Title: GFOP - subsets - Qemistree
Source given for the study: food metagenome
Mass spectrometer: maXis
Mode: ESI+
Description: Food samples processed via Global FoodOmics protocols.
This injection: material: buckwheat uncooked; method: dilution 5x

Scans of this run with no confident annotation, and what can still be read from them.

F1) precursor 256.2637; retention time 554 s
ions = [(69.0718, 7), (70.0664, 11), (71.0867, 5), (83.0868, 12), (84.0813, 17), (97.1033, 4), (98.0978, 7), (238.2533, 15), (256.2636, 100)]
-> Composition C16H34NO+; not identified further. A better scan would help confirm this.

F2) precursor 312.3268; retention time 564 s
ions = [(88.0762, 18, "C4H10NO+"), (310.3101, 2), (312.3266, 100, "C20H42NO+ precursor")]
-> Best ion formula, uncertain: C20H42NO+. (p = 0.69).
Possible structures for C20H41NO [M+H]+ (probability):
4-hexadecylmorpholine, CCCCCCCCCCCCCCCCN1CCOCC1: 14%
none of these: 86%

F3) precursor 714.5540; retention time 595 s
ions = [(233.2265, 4, "C17H29+"), (245.2269, 4), (250.2532, 12, "C17H32N+"), (262.2533, 100, "C18H32N+"), (263.2565, 20), (272.2591, 5, "C16H34NO2+"), (280.2639, 14, "C18H34NO+"), (504.4794, 5, "C33H62NO2+"), (516.4793, 20, "C34H62NO2+"), (517.4828, 8), (518.4926, 5, "C34H64NO2+"), (534.4897, 17, "C34H64NO3+"), (535.4930, 6), (696.5424, 6, "C40H74NO8+ (loss of H2O)")]
-> Tentatively the lipid HexCer 34:2;O3 (C40H75NO9, [M+H]+). (p = 0.53)

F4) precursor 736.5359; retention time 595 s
ions = [(482.3175, 1), (554.5146, 1, "C34H68NO4+"), (736.5356, 100, "C40H75NNaO9+ precursor")]
-> Tentatively the lipid HexCer 34:2;O3 (C40H75NO9, [M+Na]+). Another ion of the same compound would help confirm this. (p = 0.92)

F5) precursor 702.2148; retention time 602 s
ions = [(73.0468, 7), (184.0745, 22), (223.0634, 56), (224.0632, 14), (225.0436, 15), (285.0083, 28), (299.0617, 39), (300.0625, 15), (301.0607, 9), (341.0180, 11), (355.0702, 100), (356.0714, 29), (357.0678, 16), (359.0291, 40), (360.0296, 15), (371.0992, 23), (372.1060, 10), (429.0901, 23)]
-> Likely siloxane background ion. (p = 0.95)

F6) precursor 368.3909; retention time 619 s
ions = [(144.1372, 30, "C8H18NO+"), (145.1420, 5), (151.1461, 2), (324.3355, 3), (368.3901, 100, "C24H50NO+ precursor")]
-> Likely formula C24H49NO ([M+H]+, ion C24H50NO+). A better scan would help confirm this. (p = 0.84).
Possible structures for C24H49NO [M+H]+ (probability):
N-hexadecyloctanamide, CCCCCCCCCCCCCCCCNC(=O)CCCCCCC: 37%
none of these: 63%

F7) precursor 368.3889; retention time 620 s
ions = [(114.0917, 5, "C6H12NO+"), (144.1382, 25, "C8H18NO+"), (368.3911, 100, "C24H50NO+ precursor")]
-> Likely formula C24H49NO ([M+H]+, ion C24H50NO+). A better scan would help confirm this. (p = 0.91).
Possible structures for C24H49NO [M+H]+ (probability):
N-hexadecyloctanamide, CCCCCCCCCCCCCCCCNC(=O)CCCCCCC: 41%
none of these: 59%

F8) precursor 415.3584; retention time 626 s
ions = [(123.0807, 4), (150.0665, 16), (151.0745, 100, "C9H11O2+"), (152.0804, 19), (153.0509, 4), (165.0906, 6, "C10H13O2+"), (177.0894, 7, "C11H13O2+"), (191.1067, 28, "C12H15O2+"), (192.1100, 6), (205.1205, 8, "C13H17O2+"), (206.1256, 4), (413.3232, 4), (415.3569, 5, "C28H47O2+ precursor")]
-> Best ion formula, uncertain: C28H47O2+. Class: Prenol lipids. (p = 0.87).
Possible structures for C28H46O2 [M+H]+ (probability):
CC(C)=CCCC(C)CCCC(C)CCCC1(C)CCc2cc(O)c(C)c(C)c2O1: 28%
CC(C)=CCCC(C)CCCC(C)CCCC1(C)CCc2c(C)c(O)cc(C)c2O1: 13%
none of these: 59%

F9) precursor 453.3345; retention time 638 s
ions = [(187.0367, 100, "C9H8NaO3+"), (188.0398, 10), (205.0484, 4), (453.3334, 13, "C28H46NaO3+ precursor")]
-> Best ion formula, uncertain: C28H46NaO3+. (p = 0.58).
Possible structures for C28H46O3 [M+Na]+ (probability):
Cc1c(O)cc2c(c1C=O)OC(C)(CCCC(C)CCCC(C)CCCC(C)C)CC2: 11%
Cc1cc(O)c(C=O)c2c1OC(C)(CCCC(C)CCCC(C)CCCC(C)C)CC2: 10%
CC(=O)c1c(O)ccc2c1OC(C)(CCCC(C)CCCC(C)CCCC(C)C)CC2: 6%
CC(=O)c1cc2c(cc1O)OC(C)(CCCC(C)CCCC(C)CCCC(C)C)CC2: 4%
none of these: 69%

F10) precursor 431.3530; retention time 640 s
ions = [(137.0593, 19, "C8H9O2+"), (151.0743, 46, "C9H11O2+"), (163.1112, 10, "C11H15O+"), (165.0549, 21, "C9H9O3+"), (165.0910, 46, "C10H13O2+"), (167.0702, 100, "C9H11O3+"), (168.0729, 13), (177.0909, 13, "C11H13O2+"), (179.0679, 10), (181.0870, 10, "C10H13O3+"), (189.0918, 12, "C12H13O2+"), (191.1070, 8, "C12H15O2+"), (193.0856, 14, "C11H13O3+"), (203.1074, 11, "C13H15O2+"), (205.1218, 9, "C13H17O2+"), (207.1014, 16, "C12H15O3+"), (221.1162, 10, "C13H17O3+"), (431.3553, 24, "C28H47O3+ precursor")]
-> Best ion formula, uncertain: C28H47O3+. A better scan would help confirm this. (p = 0.68)

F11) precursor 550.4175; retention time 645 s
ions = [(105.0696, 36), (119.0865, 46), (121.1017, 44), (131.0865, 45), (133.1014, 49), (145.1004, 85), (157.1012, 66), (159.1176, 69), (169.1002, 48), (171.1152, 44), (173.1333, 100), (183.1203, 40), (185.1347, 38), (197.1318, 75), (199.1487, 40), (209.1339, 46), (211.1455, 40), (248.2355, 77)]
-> Small ions: 173.1333 C13H17+, 159.1176 C12H15+, 157.1012 C12H13+, 133.1014 C10H13+, 131.0865 C10H11+, 121.1017 C9H13+, 119.0865 C9H11+, 105.0696 C8H9+. Formula: undetermined. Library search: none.

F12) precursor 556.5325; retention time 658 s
ions = [(160.0755, 91), (161.0773, 11), (177.1000, 10), (256.2615, 24, "C16H34NO+"), (262.2520, 19, "C18H32N+"), (264.2671, 72, "C18H34N+"), (265.2598, 14), (270.2805, 10, "C17H36NO+"), (282.2802, 100, "C18H36NO+"), (283.2808, 12), (300.2899, 75, "C18H38NO2+"), (301.2933, 12), (318.2998, 35, "C18H40NO3+"), (520.5128, 13), (538.5194, 96, "C34H68NO3+ (loss of H2O)"), (539.5235, 46), (540.5348, 9), (556.5314, 12, "C34H70NO4+ precursor")]
-> Tentatively the lipid Cer 34:0;O3 (C34H69NO4, [M+H]+). (p = 0.69)

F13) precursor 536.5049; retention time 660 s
ions = [(250.2529, 9, "C17H32N+"), (256.2632, 4), (262.2529, 100, "C18H32N+"), (263.2562, 21), (280.2637, 18, "C18H34NO+"), (281.2657, 4), (518.4940, 3)]
-> Tentatively the lipid Cer 34:2;O2 (C34H65NO3, [M+H]+). (p = 0.54)

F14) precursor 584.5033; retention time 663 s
ions = [(247.2468, 1), (252.2748, 1), (262.2531, 3, "C18H32N+"), (263.2522, 1), (264.2697, 5, "C18H34N+"), (265.2517, 4, "C18H33O+"), (266.2608, 2), (282.2790, 12, "C18H36NO+"), (283.2825, 3), (300.2904, 12, "C18H38NO2+"), (301.2938, 3), (318.2988, 5, "C18H40NO3+"), (546.5251, 4), (547.5309, 2), (564.5375, 17), (565.5359, 7), (582.5449, 3), (584.5029, 100, "C38H66NO3+ precursor")]
-> Best ion formula, uncertain: C38H66NO3+. A better scan would help confirm this. (p = 0.70)

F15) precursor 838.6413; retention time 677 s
ions = [(599.5013, 1, "C37H68NaO4+"), (600.5031, 1), (784.4886, 1), (838.6399, 100, "C46H89NNaO10+ precursor")]
-> Tentatively the lipid HexCer 40:1;O4 (C46H89NO10, [M+Na]+). Another ion of the same compound would help confirm this. (p = 0.61)

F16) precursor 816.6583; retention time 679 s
ions = [(245.2300, 5), (262.2542, 31, "C18H32N+"), (263.2541, 9), (280.2635, 41, "C18H34NO+"), (281.2670, 9), (298.2743, 17, "C18H36NO2+"), (316.2854, 6, "C18H38NO3+"), (356.3518, 9, "C22H46NO2+"), (398.3653, 6), (600.5737, 5), (618.5869, 21), (619.5883, 9), (636.5941, 100, "C40H78NO4+"), (637.5969, 52), (638.6035, 11, "C40H80NO4+"), (654.6049, 55, "C40H80NO5+"), (655.6086, 27), (656.6122, 5)]
-> Tentatively the lipid HexCer 40:1;O4 (C46H89NO10, [M+H]+). (p = 0.67)

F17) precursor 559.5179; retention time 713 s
ions = [(94.0676, 2), (262.2534, 19, "C18H32N+"), (263.2549, 6), (280.2664, 2), (557.4096, 2), (559.5168, 100, "C34H68N2NaO2+ precursor")]
-> [M+Na]+ of C34H68N2O2; a weak lead is N-[2-(hexadecanoylamino)ethyl]hexadecanamide, CCCCCCCCCCCCCCCC(=O)NCCNC(=O)CCCCCCCCCCCCCCC or something close to it. Class: Fatty Acyls. Another ion of the same compound would help confirm this. (p = 0.62)

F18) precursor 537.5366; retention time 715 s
ions = [(281.2943, 16, "C18H37N2+"), (282.2794, 100, "C18H36NO+"), (283.2832, 23), (299.3061, 27, "C18H39N2O+"), (300.3102, 3)]
-> [M+H]+ of C34H68N2O2; a weak lead is N-[2-(hexadecanoylamino)ethyl]hexadecanamide, CCCCCCCCCCCCCCCC(=O)NCCNC(=O)CCCCCCCCCCCCCCC or something close to it. (p = 0.68).
Possible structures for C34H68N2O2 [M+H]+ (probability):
N-[2-(hexadecanoylamino)ethyl]hexadecanamide, CCCCCCCCCCCCCCCC(=O)NCCNC(=O)CCCCCCCCCCCCCCC: 68%
none of these: 32%

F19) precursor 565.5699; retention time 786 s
ions = [(226.9490, 5), (281.2933, 16, "C18H37N2+"), (282.2209, 5), (282.2794, 100, "C18H36NO+"), (283.2794, 16), (299.3075, 14, "C18H39N2O+"), (300.3042, 7), (309.3275, 17, "C20H41N2+"), (310.3114, 90, "C20H40NO+"), (311.3139, 19), (327.3358, 18, "C20H43N2O+"), (330.8445, 5), (563.3788, 9), (565.5704, 8, "C36H73N2O2+ precursor")]
-> [M+H]+ of C36H72N2O2; a weak lead is N-[2-(hexadecanoylamino)ethyl]octadecanamide, CCCCCCCCCCCCCCCCCC(=O)NCCNC(=O)CCCCCCCCCCCCCCC or something close to it. (p = 0.63).
Possible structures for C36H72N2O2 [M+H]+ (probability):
N-[2-(hexadecanoylamino)ethyl]octadecanamide, CCCCCCCCCCCCCCCCCC(=O)NCCNC(=O)CCCCCCCCCCCCCCC: 63%
none of these: 37%

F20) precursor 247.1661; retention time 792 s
ions = [(83.0596, 4, "C4H7N2+"), (107.0594, 7, "C6H7N2+"), (124.0871, 100, "C6H10N3+"), (148.0867, 25, "C8H10N3+ (loss of C4H9N3)"), (165.1123, 11, "C8H13N4+ (loss of C4H6N2)"), (189.1100, 4)]
-> Best ion formula, uncertain: C12H19N6+. (p = 0.74)

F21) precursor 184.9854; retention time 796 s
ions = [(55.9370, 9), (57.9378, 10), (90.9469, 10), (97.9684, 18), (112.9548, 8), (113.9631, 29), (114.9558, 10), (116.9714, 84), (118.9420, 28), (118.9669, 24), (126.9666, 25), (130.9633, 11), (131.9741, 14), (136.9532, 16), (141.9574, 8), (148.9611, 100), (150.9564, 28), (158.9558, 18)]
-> Likely inorganic or metal-containing ion. (p = 0.80)

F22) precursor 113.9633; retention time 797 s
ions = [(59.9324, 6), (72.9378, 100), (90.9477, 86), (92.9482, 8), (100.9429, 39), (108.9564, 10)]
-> Likely inorganic or metal-containing ion. (p = 0.80)

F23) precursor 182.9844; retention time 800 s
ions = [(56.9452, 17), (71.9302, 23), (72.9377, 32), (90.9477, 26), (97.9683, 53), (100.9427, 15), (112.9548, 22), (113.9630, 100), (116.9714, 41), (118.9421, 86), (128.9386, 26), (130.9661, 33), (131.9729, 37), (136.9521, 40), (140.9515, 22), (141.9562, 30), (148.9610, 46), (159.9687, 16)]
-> Likely inorganic or metal-containing ion. (p = 0.80)
